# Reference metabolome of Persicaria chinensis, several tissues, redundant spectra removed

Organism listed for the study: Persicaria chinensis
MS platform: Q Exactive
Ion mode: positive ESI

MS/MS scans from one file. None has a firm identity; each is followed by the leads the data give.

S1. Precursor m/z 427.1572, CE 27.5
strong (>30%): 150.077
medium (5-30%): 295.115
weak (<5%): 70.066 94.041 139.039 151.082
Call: Neutral losses: C5H8O4 to 295.115. Tentatively CC(O)C(NC(=O)N(C)c1ncnc2c1ncn2C1OC(CO)C(O)C1O)C(=O)O (C16H22N6O8, [M+H]+). Class: Purine nucleosides.
Ranked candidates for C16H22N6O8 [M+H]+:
  CC(O)C(NC(=O)N(C)c1ncnc2c1ncn2C1OC(CO)C(O)C1O)C(=O)O: 51%
  something else: 49%

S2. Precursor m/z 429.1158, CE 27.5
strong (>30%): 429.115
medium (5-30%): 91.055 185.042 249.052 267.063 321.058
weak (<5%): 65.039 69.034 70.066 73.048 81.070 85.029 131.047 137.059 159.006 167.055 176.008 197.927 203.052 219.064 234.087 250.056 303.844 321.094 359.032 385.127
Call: Neutral losses: CO2 to 385.127, C6H10O5 to 267.063, C6H12O6 to 249.052. [M+Na]+ of C20H22O9; probably trichocarpin, O=C(OCc1ccccc1)c1cc(O)ccc1OC1OC(CO)C(O)C(O)C1O or a near isomer.
Ranked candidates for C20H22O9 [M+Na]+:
  O=C(OCc1ccccc1)c1c(O)cccc1OC1OC(CO)C(O)C(O)C1O: 30%
  trichocarpin, O=C(OCc1ccccc1)c1cc(O)ccc1OC1OC(CO)C(O)C(O)C1O: 3%
  something else: 67%

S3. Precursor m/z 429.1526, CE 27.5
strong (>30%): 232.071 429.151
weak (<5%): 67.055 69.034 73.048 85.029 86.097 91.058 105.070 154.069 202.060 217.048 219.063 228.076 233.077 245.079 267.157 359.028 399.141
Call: Tentatively COc1cc(C(O)C(CO)Oc2c(OC)cc(C=CCO)cc2OC)ccc1O (C21H26O8, [M+Na]+).
Ranked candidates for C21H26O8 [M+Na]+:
  COc1cc(C(O)C(CO)Oc2c(OC)cc(C=CCO)cc2OC)ccc1O: 58%
  COc1ccc(C(O)C(CO)Oc2c(OC)cc(C=CCO)cc2OC)cc1O: 4%
  something else: 38%

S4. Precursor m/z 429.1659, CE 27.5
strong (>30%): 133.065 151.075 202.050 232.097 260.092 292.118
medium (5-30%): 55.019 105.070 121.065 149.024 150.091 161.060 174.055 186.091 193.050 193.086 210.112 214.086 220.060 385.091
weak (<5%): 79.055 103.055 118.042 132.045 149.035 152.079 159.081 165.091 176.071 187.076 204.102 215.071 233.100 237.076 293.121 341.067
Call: Ion formula probably C22H25N2O7+.

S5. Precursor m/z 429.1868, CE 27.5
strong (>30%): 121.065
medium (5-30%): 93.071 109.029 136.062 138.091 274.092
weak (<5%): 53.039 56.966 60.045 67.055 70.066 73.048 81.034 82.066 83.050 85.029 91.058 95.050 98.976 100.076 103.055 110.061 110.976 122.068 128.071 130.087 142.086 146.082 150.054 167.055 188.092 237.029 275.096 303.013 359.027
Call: Fragments with one fitting formula: 138.091 C8H12NO+, 121.065 C8H9O+. Formula candidates: C19H29N2O9+ 0.54.

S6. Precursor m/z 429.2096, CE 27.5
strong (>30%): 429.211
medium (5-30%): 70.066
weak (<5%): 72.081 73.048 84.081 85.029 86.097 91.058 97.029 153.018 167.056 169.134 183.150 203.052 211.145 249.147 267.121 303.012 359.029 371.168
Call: Neutral losses: C6H12O6 to 249.147. Fragments with one fitting formula: 169.134 C9H17N2O+, 167.056 C6H7N4O2+, 97.029 C5H5O2+.

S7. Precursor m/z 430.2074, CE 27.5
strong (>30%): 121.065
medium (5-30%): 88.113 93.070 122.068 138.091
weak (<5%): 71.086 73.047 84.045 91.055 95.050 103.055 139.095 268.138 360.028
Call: Ion formula probably C20H32NO9+.

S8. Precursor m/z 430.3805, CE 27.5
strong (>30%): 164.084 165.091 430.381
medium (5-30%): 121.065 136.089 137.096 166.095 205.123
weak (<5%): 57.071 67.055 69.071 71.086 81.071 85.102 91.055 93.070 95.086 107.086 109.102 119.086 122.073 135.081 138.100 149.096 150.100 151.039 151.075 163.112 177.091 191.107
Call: Fragments with one fitting formula: 165.091 C10H13O2+, 137.096 C9H13O+, 121.065 C8H9O+.
